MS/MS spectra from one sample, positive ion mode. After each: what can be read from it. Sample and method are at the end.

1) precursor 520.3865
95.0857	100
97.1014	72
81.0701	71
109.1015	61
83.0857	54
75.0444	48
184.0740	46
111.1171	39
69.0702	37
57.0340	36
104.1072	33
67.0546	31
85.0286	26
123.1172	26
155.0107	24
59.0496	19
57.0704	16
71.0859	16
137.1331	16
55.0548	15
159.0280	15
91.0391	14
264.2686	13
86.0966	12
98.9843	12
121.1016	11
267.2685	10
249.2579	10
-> Small ions: 137.1331 C10H17+, 123.1172 C9H15+, 121.1016 C9H13+, 111.1171 C8H15+, 109.1015 C8H13+, 104.1072 C5H14NO+, 97.1014 C7H13+, 95.0857 C7H11+, 91.0391 C3H7O3+, 86.0966 C5H12N+, 85.0286 C4H5O2+, 83.0857 C6H11+, 81.0701 C6H9+, 75.0444 C3H7O2+, 71.0859 C5H11+, 69.0702 C5H9+, 67.0546 C5H7+, 59.0496 C3H7O+, 57.0704 C4H9+, 57.0340 C3H5O+, 55.0548 C4H7+. Commonly read as 104.1072 (choline), though other structures fit. Candidate ion formulas, none certain: C27H54NO8+ (score 0.27, explains 96%). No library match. Retention time: 5.5 min.

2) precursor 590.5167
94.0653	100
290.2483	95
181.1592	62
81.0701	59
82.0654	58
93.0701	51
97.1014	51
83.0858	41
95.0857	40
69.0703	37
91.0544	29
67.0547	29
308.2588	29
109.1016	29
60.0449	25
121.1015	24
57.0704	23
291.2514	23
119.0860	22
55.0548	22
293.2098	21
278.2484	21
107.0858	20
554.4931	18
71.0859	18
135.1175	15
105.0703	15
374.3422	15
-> Candidate ion formulas, none certain: C37H68NO4+ (score 0.59, explains 96%). If C37H68NO4+: fragments: 554.4931 C37H64NO2+, 374.3422 C25H44NO+, 308.2588 C19H34NO2+, 290.2483 C19H32NO+, 278.2484 C18H32NO+, 181.1592 C12H21O+, 135.1175 C10H15+, 121.1015 C9H13+, 119.0860 C9H11+, 109.1016 C8H13+, 107.0858 C8H11+, 105.0703 C8H9+, 97.1014 C7H13+, 95.0857 C7H11+, 93.0701 C7H9+, 91.0544 C7H7+, 83.0858 C6H11+, 81.0701 C6H9+, 71.0859 C5H11+, 69.0703 C5H9+, 67.0547 C5H7+, 57.0704 C4H9+, 55.0548 C4H7+. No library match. Retention time: 5.8 min.

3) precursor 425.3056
170.1544	100
282.2797	86
81.0702	74 (C6H9+)
95.0858	48 (C7H11+)
109.1016	47 (C8H13+)
167.0707	38 (C9H11O3+)
169.1703	33
187.1812	28
69.0703	28 (C5H9+)
121.1017	27 (C9H13+)
281.2957	25
123.1173	20 (C9H15+)
107.0859	20 (C8H11+)
299.3063	19
149.1330	19 (C11H17+)
135.1174	16 (C10H15+)
93.0702	16 (C7H9+)
283.2828	16
165.0915	16 (C10H13O2+)
169.0266	13
137.1332	13 (C10H17+)
83.0858	13 (C6H11+)
147.1172	13 (C11H15+)
119.0860	12 (C9H11+)
57.0704	12 (C4H9+)
133.1018	12 (C10H13+)
171.1579	10
151.0758	10 (C9H11O2+)
-> The ion is C28H41O3+. A better scan would help confirm this. Retention time: 6.0 min.

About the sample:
Organism or sample type: Mus musculus
Instrument: Q-Exactive
Preparation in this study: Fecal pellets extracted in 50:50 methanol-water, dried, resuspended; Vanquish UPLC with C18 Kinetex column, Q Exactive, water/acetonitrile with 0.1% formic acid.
Run details: material: feces
Data set: assorted dataset
